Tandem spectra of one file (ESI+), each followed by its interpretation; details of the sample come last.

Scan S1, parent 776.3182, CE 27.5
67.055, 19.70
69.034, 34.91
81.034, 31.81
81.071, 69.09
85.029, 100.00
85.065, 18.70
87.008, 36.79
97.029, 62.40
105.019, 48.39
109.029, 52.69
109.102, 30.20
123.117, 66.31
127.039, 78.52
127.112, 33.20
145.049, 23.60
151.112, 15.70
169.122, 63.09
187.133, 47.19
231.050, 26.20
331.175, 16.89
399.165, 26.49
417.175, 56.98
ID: Tentative composition C31H54NO21+.
Annotated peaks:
- 67.055: C5H7+
- 69.034: C4H5O+
- 81.034: C5H5O+
- 81.071: C6H9+
- 85.029: C4H5O2+
- 85.065: C5H9O+
- 87.008: C3H3O3+
- 97.029: C5H5O2+
- 105.019: C3H5O4+
- 109.029: C6H5O2+
- 109.102: C8H13+
- 123.117: C9H15+
- 127.039: C6H7O3+
- 127.112: C8H15O+
- 145.049: C6H9O4+
- 151.112: C10H15O+
- 169.122: C10H17O2+
- 187.133: C10H19O3+
- 231.050: C9H11O7+
- 331.175: C16H27O7+
- 399.165: C19H27O9+
- 417.175: C19H29O10+

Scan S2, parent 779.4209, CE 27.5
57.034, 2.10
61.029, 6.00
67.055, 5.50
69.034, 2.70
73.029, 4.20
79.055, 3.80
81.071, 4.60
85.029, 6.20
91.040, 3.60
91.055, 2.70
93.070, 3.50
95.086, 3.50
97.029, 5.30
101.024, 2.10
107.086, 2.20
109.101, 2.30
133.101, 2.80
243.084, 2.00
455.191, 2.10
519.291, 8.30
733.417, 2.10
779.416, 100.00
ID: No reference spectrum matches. Formula: undetermined. Precursor loses CH2O2 to 733.417. Fragments with one fitting formula: 133.101 C10H13+, 109.101 C8H13+, 107.086 C8H11+, 101.024 C4H5O3+, 97.029 C5H5O2+, 95.086 C7H11+, 93.070 C7H9+, 91.055 C7H7+, 91.040 C3H7O3+, 85.029 C4H5O2+, 81.071 C6H9+, 79.055 C6H7+. Often a marker: 91.055 (benzyl or tropylium); isomers are possible.

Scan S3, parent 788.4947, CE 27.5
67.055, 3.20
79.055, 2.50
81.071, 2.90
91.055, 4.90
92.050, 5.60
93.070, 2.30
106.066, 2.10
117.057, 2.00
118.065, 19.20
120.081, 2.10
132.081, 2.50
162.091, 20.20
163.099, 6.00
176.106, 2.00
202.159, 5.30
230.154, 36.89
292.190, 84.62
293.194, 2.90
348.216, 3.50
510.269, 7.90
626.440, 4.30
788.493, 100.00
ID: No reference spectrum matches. Formula: undetermined. Fragments with one fitting formula: 118.065 C8H8N+, 92.050 C6H6N+, 91.055 C7H7+.

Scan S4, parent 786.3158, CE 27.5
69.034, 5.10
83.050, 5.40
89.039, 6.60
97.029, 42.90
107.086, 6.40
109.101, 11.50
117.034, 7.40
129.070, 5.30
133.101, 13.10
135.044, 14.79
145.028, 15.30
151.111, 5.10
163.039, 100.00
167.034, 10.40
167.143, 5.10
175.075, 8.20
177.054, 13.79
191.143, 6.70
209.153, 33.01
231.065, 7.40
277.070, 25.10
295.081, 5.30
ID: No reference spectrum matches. Formula: undetermined. Fragments with one fitting formula: 167.143 C11H19O+, 133.101 C10H13+, 129.070 C10H9+, 109.101 C8H13+, 107.086 C8H11+, 97.029 C5H5O2+, 89.039 C7H5+, 83.050 C5H7O+.

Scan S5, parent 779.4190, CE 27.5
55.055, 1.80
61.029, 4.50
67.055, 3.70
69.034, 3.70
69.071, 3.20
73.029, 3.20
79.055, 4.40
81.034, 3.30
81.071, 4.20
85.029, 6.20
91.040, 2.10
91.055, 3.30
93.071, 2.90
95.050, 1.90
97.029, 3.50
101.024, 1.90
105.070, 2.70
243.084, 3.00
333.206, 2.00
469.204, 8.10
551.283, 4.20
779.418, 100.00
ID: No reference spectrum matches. Formula: undetermined. Fragments with one fitting formula: 105.070 C8H9+, 101.024 C4H5O3+, 97.029 C5H5O2+, 95.050 C6H7O+, 93.071 C7H9+, 91.055 C7H7+, 85.029 C4H5O2+. Often a marker: 91.055 (benzyl or tropylium); isomers are possible.

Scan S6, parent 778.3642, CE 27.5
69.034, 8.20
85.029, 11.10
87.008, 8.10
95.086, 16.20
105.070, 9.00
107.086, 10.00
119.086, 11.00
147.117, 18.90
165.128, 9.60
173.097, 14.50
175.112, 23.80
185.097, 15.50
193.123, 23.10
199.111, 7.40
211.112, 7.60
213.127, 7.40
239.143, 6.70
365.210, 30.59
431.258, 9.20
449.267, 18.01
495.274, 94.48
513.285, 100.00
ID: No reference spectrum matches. Formula: undetermined. Fragments with one fitting formula: 165.128 C11H17O+, 147.117 C11H15+, 119.086 C9H11+, 107.086 C8H11+, 105.070 C8H9+, 95.086 C7H11+, 87.008 C3H3O3+, 85.029 C4H5O2+.

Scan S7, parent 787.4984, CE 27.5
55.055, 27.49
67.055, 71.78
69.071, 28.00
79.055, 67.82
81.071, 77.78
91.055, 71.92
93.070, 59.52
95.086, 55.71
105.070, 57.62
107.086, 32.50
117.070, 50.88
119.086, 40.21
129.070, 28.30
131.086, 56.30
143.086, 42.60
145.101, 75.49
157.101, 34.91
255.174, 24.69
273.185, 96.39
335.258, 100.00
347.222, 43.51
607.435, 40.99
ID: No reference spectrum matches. Formula: undetermined. Precursor loses C6H12O6 to 607.435. Fragments with one fitting formula: 157.101 C12H13+, 145.101 C11H13+, 143.086 C11H11+, 131.086 C10H11+, 129.070 C10H9+, 119.086 C9H11+, 117.070 C9H9+, 107.086 C8H11+, 105.070 C8H9+, 95.086 C7H11+, 93.070 C7H9+, 91.055 C7H7+, 81.071 C6H9+, 79.055 C6H7+. Often a marker: 91.055 (benzyl or tropylium); isomers are possible.

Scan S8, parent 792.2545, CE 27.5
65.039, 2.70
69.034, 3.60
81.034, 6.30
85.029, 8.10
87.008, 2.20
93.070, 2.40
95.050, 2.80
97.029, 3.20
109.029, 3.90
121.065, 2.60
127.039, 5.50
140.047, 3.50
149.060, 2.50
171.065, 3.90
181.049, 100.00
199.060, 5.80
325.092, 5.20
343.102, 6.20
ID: Tentative composition C33H46NO21+.
Annotated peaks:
- 81.034: C5H5O+
- 85.029: C4H5O2+
- 127.039: C6H7O3+
- 181.049: C9H9O4+
- 199.060: C9H11O5+
- 325.092: C15H17O8+
- 343.102: C15H19O9+

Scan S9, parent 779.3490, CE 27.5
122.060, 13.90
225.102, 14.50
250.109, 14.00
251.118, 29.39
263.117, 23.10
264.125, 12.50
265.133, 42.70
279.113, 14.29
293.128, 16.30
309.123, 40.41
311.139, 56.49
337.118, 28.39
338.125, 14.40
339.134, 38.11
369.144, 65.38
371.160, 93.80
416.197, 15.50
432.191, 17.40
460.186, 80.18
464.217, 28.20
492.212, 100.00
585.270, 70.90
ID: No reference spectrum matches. Formula: undetermined. Fragments with one fitting formula: 122.060 C7H8NO+.

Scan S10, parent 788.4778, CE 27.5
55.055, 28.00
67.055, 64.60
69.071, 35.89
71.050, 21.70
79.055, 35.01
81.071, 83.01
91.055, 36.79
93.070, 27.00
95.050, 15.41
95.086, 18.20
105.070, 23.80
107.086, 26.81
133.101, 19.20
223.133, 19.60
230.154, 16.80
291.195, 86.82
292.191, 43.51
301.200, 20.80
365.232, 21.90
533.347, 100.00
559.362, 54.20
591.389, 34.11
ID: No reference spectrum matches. Formula: undetermined. Fragments with one fitting formula: 133.101 C10H13+, 107.086 C8H11+, 105.070 C8H9+, 95.086 C7H11+, 95.050 C6H7O+, 93.070 C7H9+, 91.055 C7H7+, 81.071 C6H9+. Often a marker: 91.055 (benzyl or tropylium); isomers are possible.

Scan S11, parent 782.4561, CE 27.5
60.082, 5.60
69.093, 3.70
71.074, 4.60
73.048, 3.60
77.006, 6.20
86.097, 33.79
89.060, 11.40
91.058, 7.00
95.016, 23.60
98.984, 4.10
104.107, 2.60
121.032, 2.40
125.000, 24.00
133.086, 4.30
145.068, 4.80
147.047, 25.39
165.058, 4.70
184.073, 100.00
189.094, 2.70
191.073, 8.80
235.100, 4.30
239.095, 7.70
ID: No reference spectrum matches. Formula: undetermined. Fragments with one fitting formula: 89.060 C4H9O2+, 86.097 C5H12N+.

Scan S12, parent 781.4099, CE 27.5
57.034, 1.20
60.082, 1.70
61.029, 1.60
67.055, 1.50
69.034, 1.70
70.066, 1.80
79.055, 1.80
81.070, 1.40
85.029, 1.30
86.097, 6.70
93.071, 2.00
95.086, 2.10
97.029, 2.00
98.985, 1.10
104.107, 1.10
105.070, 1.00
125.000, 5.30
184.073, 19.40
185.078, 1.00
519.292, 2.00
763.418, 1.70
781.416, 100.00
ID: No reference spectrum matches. Formula: undetermined. Fragments with one fitting formula: 105.070 C8H9+, 104.107 C5H14NO+, 97.029 C5H5O2+, 95.086 C7H11+, 86.097 C5H12N+, 81.070 C6H9+.

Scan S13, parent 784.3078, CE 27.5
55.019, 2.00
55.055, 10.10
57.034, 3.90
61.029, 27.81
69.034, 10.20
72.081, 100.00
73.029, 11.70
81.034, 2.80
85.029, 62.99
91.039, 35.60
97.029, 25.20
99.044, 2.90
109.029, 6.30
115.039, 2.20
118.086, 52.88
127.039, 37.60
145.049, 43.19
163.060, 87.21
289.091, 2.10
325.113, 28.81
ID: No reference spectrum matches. Formula: undetermined. Fragments with one fitting formula: 127.039 C6H7O3+, 118.086 C5H12NO2+, 109.029 C6H5O2+, 97.029 C5H5O2+, 91.039 C3H7O3+, 85.029 C4H5O2+.

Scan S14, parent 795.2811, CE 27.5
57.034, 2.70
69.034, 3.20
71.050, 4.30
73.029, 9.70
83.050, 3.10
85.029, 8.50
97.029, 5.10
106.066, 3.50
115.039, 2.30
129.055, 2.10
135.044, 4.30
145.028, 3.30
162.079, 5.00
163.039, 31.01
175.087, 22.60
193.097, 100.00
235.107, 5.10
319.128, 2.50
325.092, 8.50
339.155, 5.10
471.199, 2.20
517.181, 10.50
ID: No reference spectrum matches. Formula: undetermined. Fragments with one fitting formula: 97.029 C5H5O2+, 85.029 C4H5O2+.

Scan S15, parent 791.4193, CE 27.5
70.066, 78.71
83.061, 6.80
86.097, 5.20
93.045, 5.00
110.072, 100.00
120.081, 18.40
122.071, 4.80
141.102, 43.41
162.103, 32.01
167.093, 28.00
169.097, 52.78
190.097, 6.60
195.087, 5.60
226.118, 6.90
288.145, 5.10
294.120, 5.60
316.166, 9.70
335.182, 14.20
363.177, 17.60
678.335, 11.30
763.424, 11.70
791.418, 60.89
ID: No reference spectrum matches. Formula: undetermined. Precursor loses CO to 763.424. Fragments with one fitting formula: 169.097 C8H13N2O2+, 167.093 C7H11N4O+, 162.103 C9H12N3+, 141.102 C7H13N2O+, 120.081 C8H10N+, 110.072 C5H8N3+, 86.097 C5H12N+, 83.061 C4H7N2+. Often a marker: 120.081 (phenylalanine immonium), 110.072 (histidine immonium); isomers are possible.

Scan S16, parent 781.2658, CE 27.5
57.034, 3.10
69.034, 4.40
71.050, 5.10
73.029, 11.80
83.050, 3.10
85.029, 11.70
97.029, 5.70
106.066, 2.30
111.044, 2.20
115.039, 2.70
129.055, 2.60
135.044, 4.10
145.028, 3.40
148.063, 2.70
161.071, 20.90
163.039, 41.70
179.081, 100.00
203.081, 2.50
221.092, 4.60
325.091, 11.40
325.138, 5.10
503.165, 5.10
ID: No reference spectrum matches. Formula: undetermined. Fragments with one fitting formula: 97.029 C5H5O2+, 85.029 C4H5O2+.

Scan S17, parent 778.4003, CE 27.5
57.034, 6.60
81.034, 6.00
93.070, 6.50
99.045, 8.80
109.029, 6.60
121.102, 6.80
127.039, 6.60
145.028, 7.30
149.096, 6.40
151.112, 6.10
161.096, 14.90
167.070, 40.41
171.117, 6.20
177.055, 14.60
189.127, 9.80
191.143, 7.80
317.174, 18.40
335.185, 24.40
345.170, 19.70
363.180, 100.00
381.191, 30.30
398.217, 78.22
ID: Tentative composition C40H60NO14+.
Annotated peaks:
- 57.034: C3H5O+
- 81.034: C5H5O+
- 93.070: C7H9+
- 99.045: C5H7O2+
- 109.029: C6H5O2+
- 121.102: C9H13+
- 127.039: C6H7O3+
- 145.028: C9H5O2+
- 149.096: C10H13O+
- 151.112: C10H15O+
- 161.096: C11H13O+
- 167.070: C9H11O3+
- 171.117: C13H15+
- 177.055: C10H9O3+
- 189.127: C13H17O+
- 191.143: C13H19O+
- 317.174: C19H25O4+
- 335.185: C19H27O5+
- 345.170: C20H25O5+
- 363.180: C20H27O6+
- 381.191: C20H29O7+
- 398.217: C20H32NO7+

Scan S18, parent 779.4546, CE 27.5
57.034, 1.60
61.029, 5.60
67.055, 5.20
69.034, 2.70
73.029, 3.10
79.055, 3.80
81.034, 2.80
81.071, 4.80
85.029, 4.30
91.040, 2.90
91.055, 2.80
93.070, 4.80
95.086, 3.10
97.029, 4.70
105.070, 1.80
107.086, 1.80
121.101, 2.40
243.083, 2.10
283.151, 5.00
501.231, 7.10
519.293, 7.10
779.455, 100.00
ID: Ion C40H68NaO13+, likely [M+Na]+ of C40H68O13; structure open.
Annotated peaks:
- 57.034: C3H5O+
- 61.029: C2H5O2+
- 67.055: C5H7+
- 69.034: C4H5O+
- 73.029: C3H5O2+
- 79.055: C6H7+
- 81.034: C5H5O+
- 81.071: C6H9+
- 85.029: C4H5O2+
- 91.040: C3H7O3+
- 91.055: C7H7+
- 93.070: C7H9+
- 95.086: C7H11+
- 97.029: C5H5O2+
- 105.070: C8H9+
- 107.086: C8H11+
- 121.101: C9H13+
- 283.151: C13H24NaO5+
- 501.231: C22H38NaO11+
- 519.293: C27H44NaO8+
- 779.455: precursor

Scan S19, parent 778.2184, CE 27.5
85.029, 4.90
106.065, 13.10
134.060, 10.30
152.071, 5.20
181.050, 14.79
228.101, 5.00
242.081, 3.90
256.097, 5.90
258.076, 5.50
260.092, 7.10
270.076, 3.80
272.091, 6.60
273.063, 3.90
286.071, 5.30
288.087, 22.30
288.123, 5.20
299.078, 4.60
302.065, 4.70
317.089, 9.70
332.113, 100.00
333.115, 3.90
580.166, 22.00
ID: Tentative composition C35H40NO19+.
Annotated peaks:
- 85.029: C4H5O2+
- 152.071: C8H10NO2+
- 181.050: C9H9O4+
- 228.101: C14H14NO2+
- 256.097: C15H14NO3+
- 258.076: C14H12NO4+
- 260.092: C14H14NO4+
- 272.091: C15H14NO4+
- 286.071: C15H12NO5+
- 288.087: C15H14NO5+
- 288.123: C16H18NO4+
- 332.113: C17H18NO6+
- 580.166: C26H30NO14+

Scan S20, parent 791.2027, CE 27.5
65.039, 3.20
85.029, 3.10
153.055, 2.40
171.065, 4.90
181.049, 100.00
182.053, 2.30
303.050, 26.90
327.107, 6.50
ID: [M+H]+ of C36H38O20; a weak lead is Heteronoside, COc1cc(C(=O)OC2C(O)C(C)OC(OCC3OC(Oc4c(-c5ccc(O)c(O)c5)oc5cc(O)cc(O)c5c4=O)C(O)C(O)C3O)C2O)cc(OC)c1O or something close to it. Likely class: Tannins.
Structure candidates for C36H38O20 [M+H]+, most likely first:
- Heteronoside, COc1cc(C(=O)OC2C(O)C(C)OC(OCC3OC(Oc4c(-c5ccc(O)c(O)c5)oc5cc(O)cc(O)c5c4=O)C(O)C(O)C3O)C2O)cc(OC)c1O: 63%
- COc1cc(C(=O)OC2C(OCC3OC(Oc4c(-c5ccc(O)c(O)c5)oc5cc(O)cc(O)c5c4=O)C(O)C(O)C3O)OC(C)C(O)C2O)cc(OC)c1O (in silico): 5%
- none of these: 32%
Annotated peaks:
- 171.065: C8H11O4+
- 181.049: C9H9O4+
- 303.050: C15H11O7+
- 327.107: C15H19O8+

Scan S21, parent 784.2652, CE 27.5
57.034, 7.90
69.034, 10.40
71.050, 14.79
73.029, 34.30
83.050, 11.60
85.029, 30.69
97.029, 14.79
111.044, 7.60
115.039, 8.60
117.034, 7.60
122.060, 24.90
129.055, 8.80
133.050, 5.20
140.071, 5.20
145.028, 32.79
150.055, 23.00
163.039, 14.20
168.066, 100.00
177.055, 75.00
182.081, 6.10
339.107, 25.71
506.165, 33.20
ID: Ion C35H46NO19+, likely [M+H]+ of C35H45NO19; structure open.
Annotated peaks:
- 57.034: C3H5O+
- 69.034: C4H5O+
- 71.050: C4H7O+
- 73.029: C3H5O2+
- 83.050: C5H7O+
- 85.029: C4H5O2+
- 97.029: C5H5O2+
- 111.044: C6H7O2+
- 115.039: C5H7O3+
- 117.034: C8H5O+
- 122.060: C7H8NO+
- 129.055: C6H9O3+
- 133.050: C5H9O4+
- 140.071: C7H10NO2+
- 145.028: C9H5O2+
- 150.055: C8H8NO2+
- 163.039: C9H7O3+
- 168.066: C8H10NO3+
- 177.055: C10H9O3+
- 182.081: C9H12NO3+
- 339.107: C16H19O8+
- 506.165: C24H28NO11+

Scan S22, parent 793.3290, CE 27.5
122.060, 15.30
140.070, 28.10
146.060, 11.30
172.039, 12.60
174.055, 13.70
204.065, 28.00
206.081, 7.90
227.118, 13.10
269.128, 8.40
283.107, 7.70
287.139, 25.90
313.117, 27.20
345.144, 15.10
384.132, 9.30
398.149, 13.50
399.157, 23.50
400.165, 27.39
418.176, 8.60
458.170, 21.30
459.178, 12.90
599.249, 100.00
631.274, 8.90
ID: [M+H]+ of C40H48N4O13; a weak lead is Bn-NCC-2, C=CC1=C(C)C(Cc2[nH]c(C3c4[nH]c(Cc5[nH]c(C=O)c(C)c5CCOC5OC(CO)C(O)C(O)C5O)c(C)c4C(=O)C3C(=O)O)c(CCC(=O)O)c2C)NC1=O or something close to it.
Annotated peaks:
- 122.060: C7H8NO+
- 140.070: C7H10NO2+
- 146.060: C9H8NO+
- 172.039: C10H6NO2+
- 174.055: C10H8NO2+
- 204.065: C11H10NO3+
- 206.081: C11H12NO3+
- 227.118: C14H15N2O+
- 269.128: C16H17N2O2+
- 287.139: C16H19N2O3+
- 345.144: C18H21N2O5+
- 398.149: C21H22N2O6+•
- 399.157: C24H21N3O3+•
- 400.165: C24H22N3O3+
- 418.176: C24H24N3O4+
- 458.170: C26H24N3O5+
- 459.178: C23H27N2O8+

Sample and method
Study organism: Leonurus japonicus
MS platform: Q Exactive
Data set: Reference metabolome of Leonurus japonicus, several tissues, redundant spectra removed
